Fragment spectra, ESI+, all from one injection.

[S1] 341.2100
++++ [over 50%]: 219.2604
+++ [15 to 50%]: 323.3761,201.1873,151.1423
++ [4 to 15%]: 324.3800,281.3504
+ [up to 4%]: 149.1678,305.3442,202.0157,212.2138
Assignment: Composition C22H29O3+; not identified further. This scan alone may not settle the call. Some main peaks are unassigned, so the spectrum may be mixed. Retention time: 1101 s.

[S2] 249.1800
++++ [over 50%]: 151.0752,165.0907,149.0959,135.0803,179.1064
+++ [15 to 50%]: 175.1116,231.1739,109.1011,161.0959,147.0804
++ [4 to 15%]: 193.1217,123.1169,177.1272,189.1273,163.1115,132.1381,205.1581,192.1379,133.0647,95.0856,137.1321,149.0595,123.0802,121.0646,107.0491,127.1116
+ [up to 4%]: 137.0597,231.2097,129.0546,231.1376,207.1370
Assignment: Low-mass fragments fit 132.1381 C7H18NO+. Retention time: 1070 s.

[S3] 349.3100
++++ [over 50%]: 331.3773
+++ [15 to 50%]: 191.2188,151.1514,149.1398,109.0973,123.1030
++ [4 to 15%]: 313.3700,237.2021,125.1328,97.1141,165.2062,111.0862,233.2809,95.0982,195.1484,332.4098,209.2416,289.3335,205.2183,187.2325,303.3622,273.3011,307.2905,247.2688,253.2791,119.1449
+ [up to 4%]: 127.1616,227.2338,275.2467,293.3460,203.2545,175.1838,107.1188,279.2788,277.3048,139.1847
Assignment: Composition C23H41O2+; not identified further. This scan alone may not settle the call. Some main peaks are unassigned, so the spectrum may be mixed. Retention time: 1097 s.

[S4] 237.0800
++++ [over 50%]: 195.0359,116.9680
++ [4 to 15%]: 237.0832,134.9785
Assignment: Probably not a sample metabolite as such: calcium adduct ion, CaC8H21O3S+. Confidence 0.93. Retention time: 1077 s.

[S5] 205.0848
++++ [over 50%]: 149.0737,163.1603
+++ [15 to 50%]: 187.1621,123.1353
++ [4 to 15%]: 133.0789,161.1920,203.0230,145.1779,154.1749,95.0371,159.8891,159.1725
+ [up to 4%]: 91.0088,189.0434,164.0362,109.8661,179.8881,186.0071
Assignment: Composition C12H13O3+; not identified further. This scan alone may not settle the call. Some main peaks are unassigned, so the spectrum may be mixed. Retention time: 1067 s.

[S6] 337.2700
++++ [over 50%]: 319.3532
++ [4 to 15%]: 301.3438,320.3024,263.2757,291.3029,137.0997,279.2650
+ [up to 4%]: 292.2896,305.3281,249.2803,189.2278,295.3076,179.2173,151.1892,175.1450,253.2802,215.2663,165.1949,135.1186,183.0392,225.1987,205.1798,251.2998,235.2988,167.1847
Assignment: Composition C21H37O3+; not identified further. This scan alone may not settle the call. Some main peaks are unassigned, so the spectrum may be mixed. Retention time: 1063 s.

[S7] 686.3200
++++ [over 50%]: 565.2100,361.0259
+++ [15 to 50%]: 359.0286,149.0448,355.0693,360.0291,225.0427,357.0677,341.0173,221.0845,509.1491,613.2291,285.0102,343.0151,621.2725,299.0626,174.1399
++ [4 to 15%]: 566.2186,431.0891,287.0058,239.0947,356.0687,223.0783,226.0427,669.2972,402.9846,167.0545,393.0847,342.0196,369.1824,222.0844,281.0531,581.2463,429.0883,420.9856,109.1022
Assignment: Precursor loses NH3 to 669.2972. Low-mass fragments fit 109.1022 C8H13+. Retention time: 1073 s.

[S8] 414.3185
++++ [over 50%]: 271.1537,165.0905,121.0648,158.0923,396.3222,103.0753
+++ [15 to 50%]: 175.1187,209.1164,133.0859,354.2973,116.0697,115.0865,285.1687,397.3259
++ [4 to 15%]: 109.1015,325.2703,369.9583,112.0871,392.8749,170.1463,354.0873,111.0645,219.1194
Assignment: Best ion formula, uncertain: C23H44NO5+. Confidence 0.79. Retention time: 1090 s.
Peak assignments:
103.0753 = C5H11O2+
109.1015 = C8H13+
116.0697 = C5H10NO2+
121.0648 = C8H9O+
165.0905 = C10H13O2+
209.1164 = C12H17O3+
271.1537 = C14H23O5+
285.1687 = C15H25O5+

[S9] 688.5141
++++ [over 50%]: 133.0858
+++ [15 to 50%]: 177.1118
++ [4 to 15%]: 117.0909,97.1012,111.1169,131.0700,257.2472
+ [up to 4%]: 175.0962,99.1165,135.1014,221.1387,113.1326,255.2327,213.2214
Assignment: [M+NH4]+ of C34H70O12; a weak lead is CCCCCCCCCCCCOCCOCCOCCOCCOCCOCCOCCOCCOCCOCCOCCO or something close to it. Likely class: Organooxygen compounds. Confidence 0.69. Retention time: 1087 s.
Ranked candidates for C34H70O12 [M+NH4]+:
CCCCCCCCCCCCOCCOCCOCCOCCOCCOCCOCCOCCOCCOCCOCCO: 0.69
none of these: 0.31
Peak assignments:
97.1012 = C7H13+
111.1169 = C8H15+
117.0909 = C6H13O2+
131.0700 = C6H11O3+
133.0858 = C6H13O3+
177.1118 = C8H17O4+
257.2472 = C16H33O2+

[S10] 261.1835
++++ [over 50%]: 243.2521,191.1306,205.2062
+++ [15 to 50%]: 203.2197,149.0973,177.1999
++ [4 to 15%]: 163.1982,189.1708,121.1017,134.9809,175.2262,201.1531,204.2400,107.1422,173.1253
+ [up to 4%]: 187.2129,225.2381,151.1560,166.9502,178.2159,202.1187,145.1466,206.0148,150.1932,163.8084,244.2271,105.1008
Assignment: Composition C17H25O2+; not identified further. This scan alone may not settle the call. Some main peaks are unassigned, so the spectrum may be mixed. Retention time: 1099 s.

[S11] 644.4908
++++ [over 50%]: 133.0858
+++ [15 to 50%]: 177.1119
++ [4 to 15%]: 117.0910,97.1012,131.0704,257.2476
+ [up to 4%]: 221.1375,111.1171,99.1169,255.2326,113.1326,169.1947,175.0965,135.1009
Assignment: [M+NH4]+ of C32H66O11; a weak lead is CCCCCCCCCCCCOCCOCCOCCOCCOCCOCCOCCOCCOCCOCCO or something close to it. Likely class: Organooxygen compounds. Confidence 0.70. Retention time: 1105 s.
Ranked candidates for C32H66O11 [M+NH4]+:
CCCCCCCCCCCCOCCOCCOCCOCCOCCOCCOCCOCCOCCOCCO: 0.70
none of these: 0.30
Peak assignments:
97.1012 = C7H13+
117.0910 = C6H13O2+
131.0704 = C6H11O3+
133.0858 = C6H13O3+
177.1119 = C8H17O4+
257.2476 = C16H33O2+

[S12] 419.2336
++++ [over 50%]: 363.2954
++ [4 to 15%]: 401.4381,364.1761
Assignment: Composition C24H36O4P+; not identified further. This scan alone may not settle the call. Some main peaks are unassigned, so the spectrum may be mixed. Retention time: 1110 s.

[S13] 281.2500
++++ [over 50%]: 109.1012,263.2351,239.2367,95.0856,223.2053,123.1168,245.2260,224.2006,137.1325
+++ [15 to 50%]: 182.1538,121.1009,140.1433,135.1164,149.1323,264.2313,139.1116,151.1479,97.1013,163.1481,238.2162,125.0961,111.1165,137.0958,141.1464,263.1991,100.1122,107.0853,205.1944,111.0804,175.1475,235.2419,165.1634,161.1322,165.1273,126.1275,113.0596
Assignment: Not annotated. Retention time: 1072 s.

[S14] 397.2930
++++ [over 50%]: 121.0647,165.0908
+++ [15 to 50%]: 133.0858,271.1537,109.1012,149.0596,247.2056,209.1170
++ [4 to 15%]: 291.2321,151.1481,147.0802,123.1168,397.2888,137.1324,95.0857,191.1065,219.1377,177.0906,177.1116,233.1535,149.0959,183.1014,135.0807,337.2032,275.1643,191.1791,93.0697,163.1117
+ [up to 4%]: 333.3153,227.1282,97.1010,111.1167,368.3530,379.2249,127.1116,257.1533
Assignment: [M+H]+ of C23H40O5; a weak lead is nonoxynol 4, CCCCCCCCCc1ccc(OCCOCCOCCOCCO)cc1 or something close to it. Confidence 0.51. Retention time: 1095 s.
Ranked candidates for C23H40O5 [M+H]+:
nonoxynol 4, CCCCCCCCCc1ccc(OCCOCCOCCOCCO)cc1: 0.09
CCCCCCC(C)(C)c1ccc(OCCOCCOCCOCCO)cc1: 0.06
none of these: 0.85
Peak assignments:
93.0697 = C7H9+
95.0857 = C7H11+
109.1012 = C8H13+
121.0647 = C8H9O+
123.1168 = C9H15+
135.0807 = C9H11O+
137.1324 = C10H17+
147.0802 = C10H11O+
149.0596 = C9H9O2+
149.0959 = C10H13O+
151.1481 = C11H19+
163.1117 = C11H15O+
165.0908 = C10H13O2+
177.0906 = C11H13O2+
183.1014 = C10H15O3+
191.1065 = C12H15O2+
191.1791 = C14H23+
209.1170 = C12H17O3+
247.2056 = C17H27O+
271.1537 = C14H23O5+
291.2321 = C19H31O2+

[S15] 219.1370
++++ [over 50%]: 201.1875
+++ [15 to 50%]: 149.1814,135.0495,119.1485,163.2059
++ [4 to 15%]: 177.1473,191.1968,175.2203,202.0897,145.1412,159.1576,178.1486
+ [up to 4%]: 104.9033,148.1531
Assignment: Composition C14H19O2+; not identified further. This scan alone may not settle the call. Some main peaks are unassigned, so the spectrum may be mixed. Retention time: 1067 s.

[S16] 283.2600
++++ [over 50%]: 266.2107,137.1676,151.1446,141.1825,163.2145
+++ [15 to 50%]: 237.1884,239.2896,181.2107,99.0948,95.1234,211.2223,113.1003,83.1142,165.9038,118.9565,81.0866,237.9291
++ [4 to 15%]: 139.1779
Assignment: Composition C18H35O2+; not identified further. This scan alone may not settle the call. Some main peaks are unassigned, so the spectrum may be mixed. Retention time: 1085 s.

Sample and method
Species: Homo sapiens
Acquired on: LTQ Orbitrap Velos
Study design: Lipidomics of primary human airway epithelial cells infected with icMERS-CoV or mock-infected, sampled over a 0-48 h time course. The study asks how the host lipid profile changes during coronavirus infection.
Treatment: mock infection
Material: primary human airway epithelial cells
Time: 48 h
Method: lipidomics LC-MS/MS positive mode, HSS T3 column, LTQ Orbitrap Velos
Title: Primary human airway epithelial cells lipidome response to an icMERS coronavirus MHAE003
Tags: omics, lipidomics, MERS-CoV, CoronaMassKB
